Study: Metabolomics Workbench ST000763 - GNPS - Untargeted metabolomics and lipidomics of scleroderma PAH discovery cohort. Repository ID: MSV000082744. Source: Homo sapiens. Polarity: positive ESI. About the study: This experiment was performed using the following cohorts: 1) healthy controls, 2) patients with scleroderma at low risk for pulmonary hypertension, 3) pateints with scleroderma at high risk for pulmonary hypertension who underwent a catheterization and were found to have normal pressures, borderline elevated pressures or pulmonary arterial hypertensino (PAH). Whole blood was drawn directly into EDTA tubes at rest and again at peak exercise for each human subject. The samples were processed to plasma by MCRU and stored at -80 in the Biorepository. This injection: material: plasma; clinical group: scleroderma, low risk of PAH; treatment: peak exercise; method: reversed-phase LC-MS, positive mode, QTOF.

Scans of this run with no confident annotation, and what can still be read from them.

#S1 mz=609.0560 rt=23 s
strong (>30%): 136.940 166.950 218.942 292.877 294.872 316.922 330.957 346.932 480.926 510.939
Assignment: Reads as inorganic or metal-containing ion.

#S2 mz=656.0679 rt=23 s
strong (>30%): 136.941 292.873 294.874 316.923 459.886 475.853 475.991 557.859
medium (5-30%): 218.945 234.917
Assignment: Reads as inorganic or metal-containing ion.

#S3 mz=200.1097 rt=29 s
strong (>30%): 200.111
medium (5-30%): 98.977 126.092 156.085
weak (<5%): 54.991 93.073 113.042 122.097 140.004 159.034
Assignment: Tentatively Cevimeline, CC1OC2(CS1)CN1CCC2CC1 (C10H17NOS, [M+H]+). Likely class: Azaspirodecane derivatives.
Possible structures for C10H17NOS [M+H]+ (probability): 0.64 Cevimeline, CC1OC2(CS1)CN1CCC2CC1; 0.04 2,6,9-trimethyl-1-oxa-3-thia-9-azaspiro[4.5]dec-7-ene, CC1OC2(CS1)CN(C)C=CC2C; 0.32 other
Assigned peaks: 113.042 C6H9S+ (C4H9NO lost); 122.097 C8H12N+ (C2H6OS lost); 126.092 C7H12NO+ (C3H6S lost); 156.085 C8H14NS+ (C2H4O lost); 200.111 precursor

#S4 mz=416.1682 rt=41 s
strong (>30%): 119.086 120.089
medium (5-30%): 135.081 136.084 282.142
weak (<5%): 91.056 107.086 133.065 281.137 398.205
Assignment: Small ions: 119.086 C9H11+.

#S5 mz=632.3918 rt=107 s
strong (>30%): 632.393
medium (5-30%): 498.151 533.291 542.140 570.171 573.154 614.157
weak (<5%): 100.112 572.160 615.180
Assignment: Small ions: 100.112 C6H14N+.

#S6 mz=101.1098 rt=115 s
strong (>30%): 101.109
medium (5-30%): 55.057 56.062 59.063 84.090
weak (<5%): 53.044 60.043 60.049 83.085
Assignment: Neutral losses: C3H6 to 59.063.

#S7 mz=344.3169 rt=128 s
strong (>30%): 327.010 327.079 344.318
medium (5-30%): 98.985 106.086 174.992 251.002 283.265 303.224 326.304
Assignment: The ion is C20H42NO3+. Some main peaks are unassigned, so the spectrum may be mixed.

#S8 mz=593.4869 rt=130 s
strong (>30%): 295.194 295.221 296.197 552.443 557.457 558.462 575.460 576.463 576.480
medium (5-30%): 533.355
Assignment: Neutral losses: NH3 to 576.463.

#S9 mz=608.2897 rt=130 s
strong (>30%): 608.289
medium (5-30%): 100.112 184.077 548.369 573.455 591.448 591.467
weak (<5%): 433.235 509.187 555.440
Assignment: Small ions: 100.112 C6H14N+.

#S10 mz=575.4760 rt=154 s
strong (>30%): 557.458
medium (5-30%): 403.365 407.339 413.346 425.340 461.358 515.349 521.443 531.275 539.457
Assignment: Neutral losses: 2 H2O to 539.457, 3 H2O to 521.443.

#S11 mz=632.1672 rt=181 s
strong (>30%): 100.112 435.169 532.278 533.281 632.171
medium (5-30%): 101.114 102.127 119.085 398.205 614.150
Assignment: Small ions: 102.127 C6H16N+, 100.112 C6H14N+.

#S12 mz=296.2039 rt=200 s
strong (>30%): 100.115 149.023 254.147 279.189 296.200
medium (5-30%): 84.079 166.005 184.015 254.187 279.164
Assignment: No confident match or formula.

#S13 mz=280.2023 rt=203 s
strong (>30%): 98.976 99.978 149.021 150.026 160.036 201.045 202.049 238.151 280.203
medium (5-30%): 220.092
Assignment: Not annotated.

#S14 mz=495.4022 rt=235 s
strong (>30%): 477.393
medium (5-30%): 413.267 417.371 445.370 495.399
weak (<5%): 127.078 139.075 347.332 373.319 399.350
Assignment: Neutral losses: H2O to 477.393. Ranked ion formulas (unconfirmed): C30H55O5+ (61% of fragment height); C25H55N2O7+ (56% of fragment height). Top candidate: [M+H]+ of C30H54O5. Assuming C30H55O5+: fragment formulas: 477.393 C30H53O4+, 445.370 C29H49O3+, 417.371 C28H49O2+.

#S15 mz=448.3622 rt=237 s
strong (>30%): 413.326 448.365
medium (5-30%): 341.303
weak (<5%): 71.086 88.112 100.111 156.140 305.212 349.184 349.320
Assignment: Tentatively Sorbitan stearate, CCCCCCCCCCCCCCCCCC(=O)OCC(O)C1OCC(O)C1O or a related isomer (C24H46O6, [M+NH4]+).
Possible structures for C24H46O6 [M+NH4]+ (probability): 0.64 Sorbitan stearate, CCCCCCCCCCCCCCCCCC(=O)OCC(O)C1OCC(O)C1O; 0.36 other
Assigned peaks: 413.326 C24H45O5+ (H2O + NH3 lost); 448.365 precursor

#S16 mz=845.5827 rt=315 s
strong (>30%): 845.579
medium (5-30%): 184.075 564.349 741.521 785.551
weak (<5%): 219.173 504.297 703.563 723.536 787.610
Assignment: Tentatively the lipid PC 40:9 (C48H78NO8P, [M+NH4]+). This ion alone may not settle the call.
Assigned peaks: 184.075 C5H15NO4P+; 564.349 C31H51NO6P+; 785.551 C47H78O7P+ (CH4N2O lost); 845.579 precursor

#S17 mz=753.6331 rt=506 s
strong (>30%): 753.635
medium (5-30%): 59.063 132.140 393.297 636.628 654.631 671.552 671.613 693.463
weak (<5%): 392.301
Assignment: Tentative composition C44H85N2O7+. This ion alone may not settle the call.
Assigned peaks: 392.301 C20H42NO6+; 393.297 C19H41N2O6+; 636.628 C41H82NO3+ (C3H3NO4 lost); 671.552 C42H73NO5+•; 671.613 C43H79N2O3+ (CH6O4 lost); 753.635 precursor

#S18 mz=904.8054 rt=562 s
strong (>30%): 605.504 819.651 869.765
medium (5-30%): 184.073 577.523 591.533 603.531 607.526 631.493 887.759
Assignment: Neutral losses: H2O + NH3 to 869.765.

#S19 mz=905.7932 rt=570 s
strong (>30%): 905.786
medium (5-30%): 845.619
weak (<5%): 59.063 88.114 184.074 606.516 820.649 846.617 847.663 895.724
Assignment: Tentative composition C55H105N2O7+. This ion alone may not settle the call.

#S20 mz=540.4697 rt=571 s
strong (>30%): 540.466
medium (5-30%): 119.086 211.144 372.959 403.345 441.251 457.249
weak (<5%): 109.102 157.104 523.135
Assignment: Small ions: 119.086 C9H11+, 109.102 C8H13+.

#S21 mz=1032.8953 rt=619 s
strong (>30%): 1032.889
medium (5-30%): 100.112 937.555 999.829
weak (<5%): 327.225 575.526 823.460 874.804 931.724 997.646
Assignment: Tentative composition C67H118NO6+.

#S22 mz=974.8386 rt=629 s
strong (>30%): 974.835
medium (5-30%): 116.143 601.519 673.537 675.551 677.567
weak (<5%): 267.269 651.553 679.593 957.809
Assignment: Tentative composition C58H113NNaO8+. This ion alone may not settle the call.
Assigned peaks: 116.143 C7H18N+; 267.269 C18H35O+; 601.519 C37H70NaO4+; 673.537 C40H74NaO6+; 675.551 C40H76NaO6+; 677.567 C40H78NaO6+; 957.809 C58H110NaO8+ (NH3 lost); 974.835 precursor

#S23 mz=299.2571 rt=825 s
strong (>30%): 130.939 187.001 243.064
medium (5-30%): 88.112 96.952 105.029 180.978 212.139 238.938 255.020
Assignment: Small ions: 88.112 C5H14N+.

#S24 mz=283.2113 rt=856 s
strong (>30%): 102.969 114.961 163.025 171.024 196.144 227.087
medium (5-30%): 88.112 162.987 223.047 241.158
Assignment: Small ions: 88.112 C5H14N+.

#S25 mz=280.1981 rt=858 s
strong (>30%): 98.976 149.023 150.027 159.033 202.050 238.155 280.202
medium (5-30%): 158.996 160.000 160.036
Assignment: No annotation.

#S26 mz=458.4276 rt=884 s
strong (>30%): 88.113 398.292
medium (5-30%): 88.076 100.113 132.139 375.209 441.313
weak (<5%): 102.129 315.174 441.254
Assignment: Small ions: 132.139 C7H18NO+, 88.076 C4H10NO+.

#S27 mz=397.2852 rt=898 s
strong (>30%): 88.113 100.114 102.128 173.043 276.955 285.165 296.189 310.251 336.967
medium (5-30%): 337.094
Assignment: Small ions: 102.128 C6H16N+, 88.113 C5H14N+.

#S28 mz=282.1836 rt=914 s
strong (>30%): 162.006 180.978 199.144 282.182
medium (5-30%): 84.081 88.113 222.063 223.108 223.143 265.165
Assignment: Small ions: 88.113 C5H14N+, 84.081 C5H10N+. Often a marker: 84.081 (lysine or pipecolate immonium); isomers are possible.

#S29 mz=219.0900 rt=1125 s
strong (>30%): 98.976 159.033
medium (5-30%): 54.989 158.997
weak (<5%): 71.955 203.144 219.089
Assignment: Reads as metal adduct ion.
